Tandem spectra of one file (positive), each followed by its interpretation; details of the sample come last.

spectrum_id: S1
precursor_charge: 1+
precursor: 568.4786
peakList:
  89.0603: 100
  133.0861: 54
  85.1018: 19  # C6H13+
  177.1122: 18
  551.4521: 13  # C30H63O8+ loss of NH3
  327.2014: 9  # C14H31O8+
  97.1017: 7  # C7H13+
  313.3101: 5
  83.0862: 5  # C6H11+
  117.0913: 5  # C6H13O2+
ID: Tentatively CCCCCCCCCCCCCCCCOCCOCCOCCOCCOCCOCCOCCO or a related isomer (C30H62O8, [M+NH4]+). Likely class: Organooxygen compounds. Estimated probability 0.70. Retention 712 s.
Candidates for C30H62O8 [M+NH4]+, with the chance of each: CCCCCCCCCCCCCCCCOCCOCCOCCOCCOCCOCCOCCO: 70%; none of these: 30%

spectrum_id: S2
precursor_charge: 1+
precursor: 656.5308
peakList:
  89.0603: 100
  133.0861: 52
  75.0448: 18  # C3H7O2+
  85.1018: 17  # C6H13+
  177.1123: 16
  149.0598: 13  # C9H9O2+
  249.1638: 13  # C19H21+
  275.1795: 10  # C21H23+
  97.1017: 10  # C7H13+
  117.0912: 8  # C6H13O2+
ID: Tentatively CCCCCCCCCCCCCCCCOCCOCCOCCOCCOCCOCCOCCOCCOCCO or a related isomer (C34H70O10, [M+NH4]+). Likely class: Organooxygen compounds. Estimated probability 0.63. Retention 712 s.
Candidates for C34H70O10 [M+NH4]+, with the chance of each: CCCCCCCCCCCCCCCCOCCOCCOCCOCCOCCOCCOCCOCCOCCO: 63%; none of these: 37%

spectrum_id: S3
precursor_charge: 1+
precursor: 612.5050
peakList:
  89.0603: 100
  133.0862: 54
  177.1124: 19
  85.1019: 18  # C6H13+
  595.4779: 10  # C32H67O9+ loss of NH3
  211.1118: 8  # C15H15O+
  97.1017: 8  # C7H13+
  83.0862: 7  # C6H11+
  313.3099: 6  # C20H41O2+
  117.0913: 6  # C6H13O2+
ID: Tentatively CCCCCCCCCCCCCCCCOCCOCCOCCOCCOCCOCCOCCOCCO or a related isomer (C32H66O9, [M+NH4]+). Likely class: Organooxygen compounds. Estimated probability 0.53. Retention 713 s.
Candidates for C32H66O9 [M+NH4]+, with the chance of each: CCCCCCCCCCCCCCCCOCCOCCOCCOCCOCCOCCOCCOCCO: 53%; none of these: 47%

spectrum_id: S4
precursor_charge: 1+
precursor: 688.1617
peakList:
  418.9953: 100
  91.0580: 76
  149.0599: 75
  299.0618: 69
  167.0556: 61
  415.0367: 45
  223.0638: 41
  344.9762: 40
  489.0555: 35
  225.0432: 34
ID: Likely siloxane background ion. Estimated probability 0.95. Retention 715 s.

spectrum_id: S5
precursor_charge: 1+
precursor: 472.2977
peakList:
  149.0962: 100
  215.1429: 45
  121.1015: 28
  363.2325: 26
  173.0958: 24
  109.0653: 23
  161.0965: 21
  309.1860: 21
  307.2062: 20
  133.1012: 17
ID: Low-mass fragments fit 173.0958 C12H13O+, 109.0653 C7H9O+. Formula candidates: C28H43NO3P+ (score 0.14, explains 92%). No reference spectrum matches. Retention 716 s.

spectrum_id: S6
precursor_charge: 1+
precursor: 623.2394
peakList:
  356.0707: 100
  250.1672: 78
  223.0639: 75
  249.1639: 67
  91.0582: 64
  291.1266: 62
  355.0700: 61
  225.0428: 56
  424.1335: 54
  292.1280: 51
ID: No confident formula. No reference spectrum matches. Retention 717 s.

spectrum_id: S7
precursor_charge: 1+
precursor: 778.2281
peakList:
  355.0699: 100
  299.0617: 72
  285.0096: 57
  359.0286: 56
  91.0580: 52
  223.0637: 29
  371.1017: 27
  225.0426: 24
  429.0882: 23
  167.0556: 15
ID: Likely siloxane background ion. Estimated probability 0.95. Retention 717 s.

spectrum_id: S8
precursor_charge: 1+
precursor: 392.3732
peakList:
  89.0603: 100
  151.0966: 69  # C6H15O4+
  133.0861: 29
  375.3471: 18  # C22H47O4+ loss of NH3
  85.1018: 17  # C6H13+
  149.0234: 8
  107.0708: 5  # C4H11O3+
  150.0269: 4
  97.1017: 4
  97.0654: 3
ID: Likely 2-[2-(2-hexadecoxyethoxy)ethoxy]ethanol, CCCCCCCCCCCCCCCCOCCOCCOCCO or a close isomer (C22H46O4, [M+NH4]+). Likely class: Organooxygen compounds. Estimated probability 0.71. Retention 719 s.
Candidates for C22H46O4 [M+NH4]+, with the chance of each: 2-[2-(2-hexadecoxyethoxy)ethoxy]ethanol, CCCCCCCCCCCCCCCCOCCOCCOCCO: 71%; none of these: 29%

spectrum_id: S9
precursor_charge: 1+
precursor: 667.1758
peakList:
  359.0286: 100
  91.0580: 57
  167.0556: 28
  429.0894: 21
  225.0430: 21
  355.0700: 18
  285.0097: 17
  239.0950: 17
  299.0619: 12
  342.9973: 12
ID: Likely siloxane background ion. Estimated probability 0.95. Retention 720 s.

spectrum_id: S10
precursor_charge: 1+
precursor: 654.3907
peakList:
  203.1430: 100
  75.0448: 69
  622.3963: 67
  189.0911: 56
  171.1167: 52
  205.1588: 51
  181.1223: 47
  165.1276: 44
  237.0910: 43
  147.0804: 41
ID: Low-mass fragments fit 171.1167 C13H15+, 165.1276 C11H17O+. No confident formula. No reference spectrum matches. Retention 722 s.

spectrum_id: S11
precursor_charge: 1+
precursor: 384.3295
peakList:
  319.2996: 100  # C22H39O+ loss of CH7NS
  95.0860: 82  # C7H11+
  81.0705: 78  # C6H9+
  109.1015: 64  # C8H13+
  97.1017: 48  # C7H13+
  384.3308: 48  # C23H46NOS+ (precursor)
  336.3262: 48  # C22H42NO+ loss of CH4S
  301.2889: 47  # C22H37+ loss of CH9NOS
  83.0862: 45  # C6H11+
  123.1170: 37  # C9H15+
ID: Ion C23H46NOS+, likely [M+H]+ of C23H45NOS; structure open. Estimated probability 0.85. Retention 724 s.

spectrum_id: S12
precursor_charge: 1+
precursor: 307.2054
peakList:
  260.1561: 100  # C20H20+•
  307.2060: 97  # C22H27O+ (precursor)
  275.1797: 88  # C21H23+ loss of CH4O
  135.0806: 58
  245.1325: 50  # C19H17+ loss of C3H10O
  133.1013: 34
  249.1645: 34  # C19H21+ loss of C3H6O
  207.1173: 31  # C16H15+
  233.1339: 24
  119.0859: 21  # C9H11+
ID: Ion formula probably C22H27O+. Estimated probability 0.75. Retention 725 s.

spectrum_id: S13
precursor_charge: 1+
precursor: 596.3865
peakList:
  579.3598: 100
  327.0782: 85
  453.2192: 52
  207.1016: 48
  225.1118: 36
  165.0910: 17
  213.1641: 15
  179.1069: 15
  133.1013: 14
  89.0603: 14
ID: Losses from the precursor: NH3 to 579.3598. No confident formula. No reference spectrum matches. Retention 725 s.

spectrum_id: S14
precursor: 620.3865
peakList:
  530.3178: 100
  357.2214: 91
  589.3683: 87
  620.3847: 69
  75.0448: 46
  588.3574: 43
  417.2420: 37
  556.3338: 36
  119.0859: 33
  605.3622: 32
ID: Low-mass fragments fit 119.0859 C9H11+. No confident formula. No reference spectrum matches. Retention 729 s.

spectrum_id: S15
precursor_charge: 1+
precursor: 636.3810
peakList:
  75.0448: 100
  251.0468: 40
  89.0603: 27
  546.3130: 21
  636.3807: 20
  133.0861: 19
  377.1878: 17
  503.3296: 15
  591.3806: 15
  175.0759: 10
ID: No confident formula. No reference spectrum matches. Retention 731 s.

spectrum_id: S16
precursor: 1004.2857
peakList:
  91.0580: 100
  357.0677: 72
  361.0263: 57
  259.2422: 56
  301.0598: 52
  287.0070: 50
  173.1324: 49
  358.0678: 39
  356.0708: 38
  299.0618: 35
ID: Low-mass fragments fit 173.1324 C13H17+. No confident formula. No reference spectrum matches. Retention 732 s.

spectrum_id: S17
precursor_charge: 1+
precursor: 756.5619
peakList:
  562.5198: 100  # C36H68NO3+
  310.3107: 24  # C20H40NO+
  292.3000: 23  # C20H38N+
  580.5306: 23  # C36H70NO4+
  95.0861: 15  # C7H11+
  81.0706: 10  # C6H9+
  109.1017: 9  # C8H13+
  544.5090: 8  # C36H66NO2+
  123.1171: 5  # C9H15+
  83.0862: 5  # C6H11+
ID: Tentatively CCCCC=CCCCCCCCCC(O)C(=O)NC(COC1OC(C(=O)O)C(O)C(O)C1O)C(O)CCCCCCCCCC=CCCCCCC or a related isomer (C42H77NO10, [M+H]+). Likely class: Sphingolipids. Estimated probability 0.52. Retention 735 s.
Candidates for C42H77NO10 [M+H]+, with the chance of each: CCCCC=CCCCCCCCCC(O)C(=O)NC(COC1OC(C(=O)O)C(O)C(O)C1O)C(O)CCCCCCCCCC=CCCCCCC: 20%; none of these: 80%

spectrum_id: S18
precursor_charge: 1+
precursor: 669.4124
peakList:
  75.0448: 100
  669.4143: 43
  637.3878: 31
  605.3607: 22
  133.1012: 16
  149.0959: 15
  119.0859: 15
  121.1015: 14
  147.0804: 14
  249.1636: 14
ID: Losses from the precursor: CH4O to 637.3878. Low-mass fragments fit 147.0804 C10H11O+, 119.0859 C9H11+. No confident formula. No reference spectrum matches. Retention 737 s.

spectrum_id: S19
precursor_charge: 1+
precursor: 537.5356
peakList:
  282.2791: 100  # C18H36NO+
  281.2952: 31  # C18H37N2+
  299.3056: 22  # C18H39N2O+
  537.5352: 8  # C34H69N2O2+ (precursor)
  300.0629: 3
  299.0625: 2
ID: Likely N-[2-(hexadecanoylamino)ethyl]hexadecanamide, CCCCCCCCCCCCCCCC(=O)NCCNC(=O)CCCCCCCCCCCCCCC or a close isomer (C34H68N2O2, [M+H]+). Likely class: Fatty Acyls. Estimated probability 0.73. Retention 738 s.
Candidates for C34H68N2O2 [M+H]+, with the chance of each: N-[2-(hexadecanoylamino)ethyl]hexadecanamide, CCCCCCCCCCCCCCCC(=O)NCCNC(=O)CCCCCCCCCCCCCCC: 73%; 2-hexyl-N-[2-(2-hexyldecanoylamino)ethyl]decanamide, CCCCCCCCC(CCCCCC)C(=O)NCCNC(=O)C(CCCCCC)CCCCCCCC: 4%; none of these: 23%

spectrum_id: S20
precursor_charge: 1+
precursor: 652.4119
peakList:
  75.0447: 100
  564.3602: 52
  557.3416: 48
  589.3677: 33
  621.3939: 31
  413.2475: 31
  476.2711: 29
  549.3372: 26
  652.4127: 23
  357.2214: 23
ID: No confident formula. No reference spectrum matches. Retention 738 s.

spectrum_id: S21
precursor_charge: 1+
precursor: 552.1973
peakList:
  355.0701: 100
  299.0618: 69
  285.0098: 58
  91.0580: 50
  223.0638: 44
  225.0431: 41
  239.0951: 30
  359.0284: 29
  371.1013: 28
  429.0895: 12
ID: Likely siloxane background ion. Estimated probability 0.95. Retention 740 s.

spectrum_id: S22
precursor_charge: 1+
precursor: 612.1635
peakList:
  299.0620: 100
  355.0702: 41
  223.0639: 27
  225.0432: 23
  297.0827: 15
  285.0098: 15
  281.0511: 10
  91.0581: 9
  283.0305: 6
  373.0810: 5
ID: Likely siloxane background ion. Estimated probability 0.95. Retention 746 s.

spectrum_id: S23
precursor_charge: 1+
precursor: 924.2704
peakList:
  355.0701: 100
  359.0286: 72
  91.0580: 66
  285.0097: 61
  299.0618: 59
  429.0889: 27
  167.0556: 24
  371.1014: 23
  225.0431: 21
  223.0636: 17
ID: Likely siloxane background ion. Estimated probability 0.95. Retention 751 s.

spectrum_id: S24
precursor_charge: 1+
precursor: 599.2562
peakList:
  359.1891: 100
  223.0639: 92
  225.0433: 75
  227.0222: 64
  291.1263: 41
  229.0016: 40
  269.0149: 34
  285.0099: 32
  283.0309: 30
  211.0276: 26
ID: No confident formula. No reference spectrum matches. Retention 752 s.

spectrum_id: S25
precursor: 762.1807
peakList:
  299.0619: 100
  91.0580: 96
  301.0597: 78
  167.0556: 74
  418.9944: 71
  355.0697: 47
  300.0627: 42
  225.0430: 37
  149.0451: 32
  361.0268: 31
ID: Low-mass fragments fit 149.0451 C5H9O5+. No confident formula. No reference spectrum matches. Retention 754 s.

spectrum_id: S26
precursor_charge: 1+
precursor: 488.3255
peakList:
  391.3421: 100  # C22H47O5+ loss of H3NO3S
  89.0603: 87  # C4H9O2+
  133.0861: 38
  195.1229: 37  # C8H19O5+
  85.1018: 14  # C6H13+
  177.1124: 11  # C8H17O4+
  151.0966: 6  # C6H15O4+
  107.0709: 6  # C4H11O3+
  97.1017: 4  # C7H13+
  285.2783: 4  # C18H37O2+
ID: Likely CCCCCCCCCCCCCCOCCOCCOCCOCCOS(=O)(=O)O or a close isomer (C22H46O8S, [M+NH4]+). Likely class: Organic sulfuric acids and derivatives. Estimated probability 0.74. Retention 755 s.
Candidates for C22H46O8S [M+NH4]+, with the chance of each: CCCCCCCCCCCCCCOCCOCCOCCOCCOS(=O)(=O)O: 74%; none of these: 26%

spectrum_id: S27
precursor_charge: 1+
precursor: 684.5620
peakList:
  89.0604: 100
  133.0861: 50
  85.1018: 19  # C6H13+
  177.1122: 16
  117.0914: 8  # C6H13O2+
  87.0447: 7  # C4H7O2+
  75.0446: 7  # C3H7O2+
  97.1017: 6  # C7H13+
  341.3423: 5  # C22H45O2+
  667.5341: 5
ID: Likely CCCCCCCCCCCCCCCCCCOCCOCCOCCOCCOCCOCCOCCOCCOCCO or a close isomer (C36H74O10, [M+NH4]+). Likely class: Organooxygen compounds. Estimated probability 0.71. Retention 757 s.
Candidates for C36H74O10 [M+NH4]+, with the chance of each: CCCCCCCCCCCCCCCCCCOCCOCCOCCOCCOCCOCCOCCOCCOCCO: 71%; none of these: 29%

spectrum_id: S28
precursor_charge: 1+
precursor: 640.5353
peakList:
  89.0603: 100
  133.0861: 57
  177.1125: 20
  85.1019: 15  # C6H13+
  623.5115: 10  # C34H71O9+ loss of NH3
  97.1018: 9  # C7H13+
  371.2275: 7  # C16H35O9+
  83.0862: 5  # C6H11+
  111.1174: 5  # C8H15+
  117.0914: 5  # C6H13O2+
ID: Tentatively CCCCCCCCCCCCCCCCCCOCCOCCOCCOCCOCCOCCOCCOCCO or a related isomer (C34H70O9, [M+NH4]+). Likely class: Organooxygen compounds. Estimated probability 0.62. Retention 757 s.
Candidates for C34H70O9 [M+NH4]+, with the chance of each: CCCCCCCCCCCCCCCCCCOCCOCCOCCOCCOCCOCCOCCOCCO: 62%; none of these: 38%

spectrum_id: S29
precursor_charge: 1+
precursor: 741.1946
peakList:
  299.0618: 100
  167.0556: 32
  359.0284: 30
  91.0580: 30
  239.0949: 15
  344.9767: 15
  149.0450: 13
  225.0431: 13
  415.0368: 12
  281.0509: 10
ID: Likely siloxane background ion. Estimated probability 0.95. Retention 758 s.

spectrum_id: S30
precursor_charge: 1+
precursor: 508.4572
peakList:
  89.0603: 100
  133.0861: 64
  491.4311: 28  # C28H59O6+ loss of NH3
  239.1489: 21  # C10H23O6+
  85.1018: 19  # C6H13+
  177.1122: 12
  97.1018: 7  # C7H13+
  111.1172: 5  # C8H15+
  83.0862: 5  # C6H11+
  195.1230: 4  # C8H19O5+
ID: Tentatively 2-[2-[2-[2-(2-octadecoxyethoxy)ethoxy]ethoxy]ethoxy]ethanol, CCCCCCCCCCCCCCCCCCOCCOCCOCCOCCOCCO or a related isomer (C28H58O6, [M+NH4]+). Likely class: Organooxygen compounds. Estimated probability 0.60. Retention 761 s.
Candidates for C28H58O6 [M+NH4]+, with the chance of each: 2-[2-[2-[2-(2-octadecoxyethoxy)ethoxy]ethoxy]ethoxy]ethanol, CCCCCCCCCCCCCCCCCCOCCOCCOCCOCCOCCO: 60%; none of these: 40%

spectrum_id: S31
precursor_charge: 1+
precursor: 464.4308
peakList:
  89.0603: 100
  133.0862: 45
  195.1229: 39  # C8H19O5+
  447.4048: 37  # C26H55O5+ loss of NH3
  85.1018: 22  # C6H13+
  177.1123: 10
  107.0707: 6  # C4H11O3+
  151.0966: 6  # C6H15O4+
  97.1018: 6  # C7H13+
  83.0861: 4
ID: Tentatively 2-[2-[2-(2-octadecoxyethoxy)ethoxy]ethoxy]ethanol, CCCCCCCCCCCCCCCCCCOCCOCCOCCOCCO or a related isomer (C26H54O5, [M+NH4]+). Likely class: Organooxygen compounds. Estimated probability 0.69. Retention 762 s.
Candidates for C26H54O5 [M+NH4]+, with the chance of each: 2-[2-[2-(2-octadecoxyethoxy)ethoxy]ethoxy]ethanol, CCCCCCCCCCCCCCCCCCOCCOCCOCCOCCO: 69%; none of these: 31%

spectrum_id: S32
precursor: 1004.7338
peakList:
  259.2421: 100  # C19H31+
  173.1326: 59  # C13H17+
  135.1170: 39  # C10H15+
  177.1639: 31  # C13H21+
  189.1640: 13  # C14H21+
  125.1328: 9  # C9H17+
  255.2108: 9  # C19H27+
  683.4681: 6  # C45H63O5+
  185.1328: 6  # C14H17+
  149.1327: 5  # C11H17+
ID: Ion formula probably C65H98NO7+. Estimated probability 0.54. Retention 763 s.

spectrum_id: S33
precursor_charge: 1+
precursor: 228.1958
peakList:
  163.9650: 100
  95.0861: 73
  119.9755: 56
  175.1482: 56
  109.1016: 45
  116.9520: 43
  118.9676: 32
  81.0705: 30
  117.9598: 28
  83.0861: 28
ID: Ion formula C13H26NO2+; adduct and structure open. Some main peaks are unassigned, so the spectrum may be mixed. Retention 766 s.

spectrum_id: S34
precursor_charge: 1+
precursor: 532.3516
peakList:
  89.0603: 100  # C4H9O2+
  435.3686: 99  # C24H51O6+ loss of H3NO3S
  133.0862: 64
  239.1488: 23  # C10H23O6+
  85.1018: 18  # C6H13+
  177.1125: 11  # C8H17O4+
  285.2784: 8  # C18H37O2+
  97.1017: 6  # C7H13+
  151.0974: 6  # C6H15O4+
  83.0864: 5  # C6H11+
ID: Tentatively CCCCCCCCCCCCCCOCCOCCOCCOCCOCCOS(=O)(=O)O or a related isomer (C24H50O9S, [M+NH4]+). Likely class: Organic sulfuric acids and derivatives. Estimated probability 0.57. Retention 767 s.
Candidates for C24H50O9S [M+NH4]+, with the chance of each: CCCCCCCCCCCCCCOCCOCCOCCOCCOCCOS(=O)(=O)O: 57%; none of these: 43%

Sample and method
Species named by the depositors: Bacillariophyta
Mass spectrometer: Q Exactive
Preparation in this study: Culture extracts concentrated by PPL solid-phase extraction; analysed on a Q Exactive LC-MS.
Extract: PPL solid-phase extraction
Data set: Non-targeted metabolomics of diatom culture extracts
